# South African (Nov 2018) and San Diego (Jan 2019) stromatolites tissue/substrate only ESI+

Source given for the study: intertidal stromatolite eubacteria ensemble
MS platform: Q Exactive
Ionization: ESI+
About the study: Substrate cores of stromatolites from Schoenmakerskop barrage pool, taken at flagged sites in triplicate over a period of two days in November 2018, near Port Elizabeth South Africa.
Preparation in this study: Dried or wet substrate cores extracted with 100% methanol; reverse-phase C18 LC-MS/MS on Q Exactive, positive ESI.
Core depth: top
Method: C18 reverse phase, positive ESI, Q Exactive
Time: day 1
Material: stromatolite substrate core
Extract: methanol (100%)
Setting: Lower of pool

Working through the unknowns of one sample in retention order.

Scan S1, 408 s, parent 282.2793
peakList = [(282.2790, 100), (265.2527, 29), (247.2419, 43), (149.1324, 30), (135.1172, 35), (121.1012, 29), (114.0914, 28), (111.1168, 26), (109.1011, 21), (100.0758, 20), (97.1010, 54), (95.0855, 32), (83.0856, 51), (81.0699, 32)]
Tentatively the lipid FA 18:1 amide (C18H35NO, [M+H]+). Estimated probability 0.51.
Annotated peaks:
- 282.2790 C18H36NO+ precursor
- 265.2527 C18H33O+ loss of NH3
- 247.2419 C18H31+ loss of H2O + NH3
- 149.1324 C11H17+
- 135.1172 C10H15+
- 121.1012 C9H13+
- 114.0914 C6H12NO+
- 111.1168 C8H15+
- 109.1011 C8H13+
- 100.0758 C5H10NO+
- 97.1010 C7H13+
- 95.0855 C7H11+
- 83.0856 C6H11+
- 81.0699 C6H9+

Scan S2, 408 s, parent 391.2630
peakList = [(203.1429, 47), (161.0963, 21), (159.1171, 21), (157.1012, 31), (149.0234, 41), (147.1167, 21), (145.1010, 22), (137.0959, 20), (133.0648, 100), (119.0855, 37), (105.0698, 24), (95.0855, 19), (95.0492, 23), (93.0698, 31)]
Best ion formula, uncertain: C27H35O2+. Estimated probability 0.61.
Chance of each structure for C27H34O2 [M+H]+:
- CC(C=CC=O)=CC=CC=C(C)C=CC=C(C)C=CC1=C(C)C(=O)CCC1(C)C (in silico) 0.21
- other 0.79
Annotated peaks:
- 203.1429 C14H19O+
- 161.0963 C11H13O+
- 159.1171 C12H15+
- 157.1012 C12H13+
- 147.1167 C11H15+
- 145.1010 C11H13+
- 137.0959 C9H13O+
- 133.0648 C9H9O+
- 119.0855 C9H11+
- 105.0698 C8H9+
- 95.0855 C7H11+
- 95.0492 C6H7O+
- 93.0698 C7H9+

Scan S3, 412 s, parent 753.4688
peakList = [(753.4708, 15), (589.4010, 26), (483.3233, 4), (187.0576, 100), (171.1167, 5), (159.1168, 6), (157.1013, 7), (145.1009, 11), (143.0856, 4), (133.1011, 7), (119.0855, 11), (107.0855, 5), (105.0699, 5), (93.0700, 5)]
Ion C46H66NaO7+, likely [M+Na]+ of C46H66O7; structure open. Class: Prenol lipids. Estimated probability 0.72.
Chance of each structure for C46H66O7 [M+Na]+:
- Myxoxanthophyll, CC(C=CC=C(C)C=CC=C(C)C=CC(OC1OC(C)C(O)C(O)C1O)C(C)(C)O)=CC=CC=C(C)C=CC=C(C)C=CC1=C(C)CC(O)CC1(C)C 0.16
- other 0.84
Annotated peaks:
- 753.4708 C46H66NaO7+ precursor
- 589.4010 C40H54NaO2+
- 187.0576 C6H12NaO5+
- 171.1167 C13H15+
- 159.1168 C12H15+
- 157.1013 C12H13+
- 145.1009 C11H13+
- 133.1011 C10H13+
- 119.0855 C9H11+
- 107.0855 C8H11+
- 105.0699 C8H9+
- 93.0700 C7H9+

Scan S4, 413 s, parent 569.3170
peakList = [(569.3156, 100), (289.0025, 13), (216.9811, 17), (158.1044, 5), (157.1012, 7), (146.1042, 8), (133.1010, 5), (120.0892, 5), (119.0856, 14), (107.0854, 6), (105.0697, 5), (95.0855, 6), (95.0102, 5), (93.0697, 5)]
Low-mass fragments fit 157.1012 C12H13+, 133.1010 C10H13+, 119.0856 C9H11+, 107.0854 C8H11+, 105.0697 C8H9+, 95.0855 C7H11+, 93.0697 C7H9+.

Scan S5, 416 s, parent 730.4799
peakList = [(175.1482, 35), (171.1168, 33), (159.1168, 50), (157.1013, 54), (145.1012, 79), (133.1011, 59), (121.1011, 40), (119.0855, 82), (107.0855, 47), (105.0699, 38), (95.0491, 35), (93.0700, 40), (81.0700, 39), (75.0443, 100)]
Low-mass fragments fit 171.1168 C13H15+, 159.1168 C12H15+, 157.1013 C12H13+, 145.1012 C11H13+, 133.1011 C10H13+, 121.1011 C9H13+, 119.0855 C9H11+, 107.0855 C8H11+, 105.0699 C8H9+, 93.0700 C7H9+, 81.0700 C6H9+, 75.0443 C3H7O2+. Formula candidates: C42H69NO7P+ (100% of fragment height).

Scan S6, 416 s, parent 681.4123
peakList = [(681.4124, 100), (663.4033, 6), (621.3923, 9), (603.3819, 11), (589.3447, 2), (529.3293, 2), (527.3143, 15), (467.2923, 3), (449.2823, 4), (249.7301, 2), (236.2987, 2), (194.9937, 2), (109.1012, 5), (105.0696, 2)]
[M+Na]+ of C42H58O6; best candidate, uncertain: Fucoxanthin, CC(=O)OC1CC(C)(C)C(=C=CC(C)=CC=CC(C)=CC=CC=C(C)C=CC=C(C)C(=O)CC23OC2(C)CC(O)CC3(C)C)C(C)(O)C1. Class: Prenol lipids. Estimated probability 0.66.
Chance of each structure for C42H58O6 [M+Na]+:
- Fucoxanthin, CC(=O)OC1CC(C)(C)C(=C=CC(C)=CC=CC(C)=CC=CC=C(C)C=CC=C(C)C(=O)CC23OC2(C)CC(O)CC3(C)C)C(C)(O)C1 0.66
- other 0.34
Annotated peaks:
- 681.4124 C42H58NaO6+ precursor
- 663.4033 C42H56NaO5+ loss of H2O
- 621.3923 C40H54NaO4+ loss of C2H4O2
- 109.1012 C8H13+
- 105.0696 C8H9+

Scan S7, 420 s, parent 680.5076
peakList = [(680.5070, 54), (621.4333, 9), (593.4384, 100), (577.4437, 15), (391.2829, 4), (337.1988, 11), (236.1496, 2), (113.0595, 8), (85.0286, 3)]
Best ion formula, uncertain: C37H71NNaO8+.
Annotated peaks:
- 680.5070 C37H71NNaO8+ precursor
- 621.4333 C34H62NaO8+ loss of C3H9N
- 391.2829 C22H40NaO4+
- 337.1988 C17H30NaO5+
- 113.0595 C6H9O2+

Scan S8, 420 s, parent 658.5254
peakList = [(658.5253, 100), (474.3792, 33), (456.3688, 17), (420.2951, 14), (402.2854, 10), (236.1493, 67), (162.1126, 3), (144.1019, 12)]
Best ion formula, uncertain: C37H72NO8+.
Annotated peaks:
- 658.5253 C37H72NO8+ precursor
- 474.3792 C26H52NO6+
- 456.3688 C26H50NO5+
- 420.2951 C21H42NO7+
- 402.2854 C21H40NO6+
- 236.1493 C10H22NO5+
- 144.1019 C7H14NO2+

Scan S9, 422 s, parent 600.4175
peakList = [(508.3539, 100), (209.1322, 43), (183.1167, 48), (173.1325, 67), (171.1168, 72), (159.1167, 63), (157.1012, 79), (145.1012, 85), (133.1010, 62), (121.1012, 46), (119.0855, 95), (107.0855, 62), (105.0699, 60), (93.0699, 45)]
Low-mass fragments fit 173.1325 C13H17+, 171.1168 C13H15+, 159.1167 C12H15+, 157.1012 C12H13+, 145.1012 C11H13+, 133.1010 C10H13+, 121.1012 C9H13+, 119.0855 C9H11+, 107.0855 C8H11+, 105.0699 C8H9+, 93.0699 C7H9+. Formula candidates: C36H59NO4P+ (100% of fragment height).

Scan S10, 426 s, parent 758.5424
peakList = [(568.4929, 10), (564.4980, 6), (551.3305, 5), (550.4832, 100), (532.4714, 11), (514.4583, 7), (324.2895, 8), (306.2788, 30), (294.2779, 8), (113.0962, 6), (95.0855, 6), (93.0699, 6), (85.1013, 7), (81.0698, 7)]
Formula candidates: C41H76NO11+ (90% of fragment height). Top candidate: [M+H]+ of C41H75NO11. Under C41H76NO11+: fragment formulas: 568.4929 C34H66NO5+, 564.4980 C35H66NO4+, 550.4832 C34H64NO4+, 532.4714 C34H62NO3+, 324.2895 C20H38NO2+, 306.2788 C20H36NO+, 294.2779 C19H36NO+, 113.0962 C7H13O+, 95.0855 C7H11+, 93.0699 C7H9+, 85.1013 C6H13+, 81.0698 C6H9+.

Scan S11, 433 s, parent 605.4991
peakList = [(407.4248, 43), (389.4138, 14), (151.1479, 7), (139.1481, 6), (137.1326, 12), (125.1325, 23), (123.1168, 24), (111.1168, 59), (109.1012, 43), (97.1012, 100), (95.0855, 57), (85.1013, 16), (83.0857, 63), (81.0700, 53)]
Tentatively CC(O)CCCCCCCCCCCCCCCCCCCCCCCC(O)CCOC1OC(CO)C(O)C(O)C1O or a related isomer (C34H68O8, [M+H]+). Class: Fatty Acyls. Estimated probability 0.65.
Chance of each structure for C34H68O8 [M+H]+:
- CC(O)CCCCCCCCCCCCCCCCCCCCCCCC(O)CCOC1OC(CO)C(O)C(O)C1O 0.65
- CC(CCCCCCCCCCCCCCCCCCCCCCCC(O)CCO)OC1OC(CO)C(O)C(O)C1O (in silico) 0.03
- other 0.32
Annotated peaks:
- 407.4248 C28H55O+
- 151.1479 C11H19+
- 139.1481 C10H19+
- 137.1326 C10H17+
- 125.1325 C9H17+
- 123.1168 C9H15+
- 111.1168 C8H15+
- 109.1012 C8H13+
- 97.1012 C7H13+
- 95.0855 C7H11+
- 85.1013 C6H13+
- 83.0857 C6H11+
- 81.0700 C6H9+

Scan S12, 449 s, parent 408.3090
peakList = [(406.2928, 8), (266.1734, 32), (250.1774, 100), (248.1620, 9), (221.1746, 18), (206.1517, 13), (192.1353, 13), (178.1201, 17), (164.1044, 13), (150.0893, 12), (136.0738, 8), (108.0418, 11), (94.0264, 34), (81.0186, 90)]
Best ion formula, uncertain: C24H42NO4+. This scan alone may not settle the call. Estimated probability 0.50.
Annotated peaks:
- 221.1746 C11H25O4+
- 81.0186 CH5O4+

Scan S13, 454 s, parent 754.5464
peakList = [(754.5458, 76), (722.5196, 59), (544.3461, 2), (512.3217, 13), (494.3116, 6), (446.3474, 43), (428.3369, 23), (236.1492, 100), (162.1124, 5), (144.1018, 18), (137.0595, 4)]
Neutral losses: CH4O to 722.5196. Formula candidates: C42H76NO10+ (98% of fragment height). Top candidate: [M+H]+ of C42H75NO10. Under C42H76NO10+: fragments: 722.5196 C41H72NO9+, 512.3217 C27H46NO8+, 494.3116 C27H44NO7+, 446.3474 C24H48NO6+, 428.3369 C24H46NO5+, 236.1492 C10H22NO5+, 162.1124 C7H16NO3+, 144.1018 C7H14NO2+, 137.0595 C8H9O2+.

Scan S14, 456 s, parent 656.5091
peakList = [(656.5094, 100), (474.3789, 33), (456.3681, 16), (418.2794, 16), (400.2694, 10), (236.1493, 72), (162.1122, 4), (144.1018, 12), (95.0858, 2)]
Ion C37H70NO8+, likely [M+H]+ of C37H69NO8; structure open. Estimated probability 0.75.
Annotated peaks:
- 656.5094 C37H70NO8+ precursor
- 474.3789 C26H52NO6+
- 456.3681 C26H50NO5+
- 418.2794 C21H40NO7+
- 400.2694 C21H38NO6+
- 236.1493 C10H22NO5+
- 162.1122 C7H16NO3+
- 144.1018 C7H14NO2+

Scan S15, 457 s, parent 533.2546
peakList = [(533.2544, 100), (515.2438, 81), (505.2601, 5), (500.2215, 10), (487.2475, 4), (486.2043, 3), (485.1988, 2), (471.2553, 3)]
Ion C33H33N4O3+, likely [M+H]+ of C33H32N4O3; structure open. Class: Tetrapyrroles and derivatives. Estimated probability 0.80.
Annotated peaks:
- 533.2544 C33H33N4O3+ precursor
- 515.2438 C33H31N4O2+ loss of H2O
- 505.2601 C32H33N4O2+ loss of CO
- 500.2215 C32H28N4O2+•
- 487.2475 C32H31N4O+ loss of CH2O2
